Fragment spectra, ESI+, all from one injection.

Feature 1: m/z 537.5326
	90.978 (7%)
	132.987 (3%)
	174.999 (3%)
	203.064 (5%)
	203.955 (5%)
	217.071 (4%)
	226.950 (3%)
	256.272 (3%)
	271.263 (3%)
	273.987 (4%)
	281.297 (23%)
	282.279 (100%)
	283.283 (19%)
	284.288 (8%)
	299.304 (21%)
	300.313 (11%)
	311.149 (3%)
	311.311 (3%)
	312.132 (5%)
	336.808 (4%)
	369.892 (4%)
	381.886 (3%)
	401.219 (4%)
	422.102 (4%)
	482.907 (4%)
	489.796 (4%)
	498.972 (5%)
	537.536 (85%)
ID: C34H69N2O2+; most likely C34H68N2O2 as [M+H]+. No structure assigned. This scan alone may not settle the call. (p = 0.83). Elutes at 10.3 min.
Possible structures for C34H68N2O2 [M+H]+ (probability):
31% N-[2-(hexadecanoylamino)ethyl]hexadecanamide, CCCCCCCCCCCCCCCC(=O)NCCNC(=O)CCCCCCCCCCCCCCC
4% 2-hexyl-N-[2-(2-hexyldecanoylamino)ethyl]decanamide, CCCCCCCCC(CCCCCC)C(=O)NCCNC(=O)C(CCCCCC)CCCCCCCC
65% none of these

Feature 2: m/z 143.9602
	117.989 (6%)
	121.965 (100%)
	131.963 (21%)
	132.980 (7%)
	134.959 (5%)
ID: Reads as inorganic or metal-containing ion. This scan alone may not settle the call. (p = 0.59). Elutes at 10.4 min.

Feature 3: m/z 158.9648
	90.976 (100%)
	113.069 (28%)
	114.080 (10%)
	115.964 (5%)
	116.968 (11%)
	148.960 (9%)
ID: Reads as inorganic or metal-containing ion. This scan alone may not settle the call. (p = 0.63). Elutes at 10.4 min.
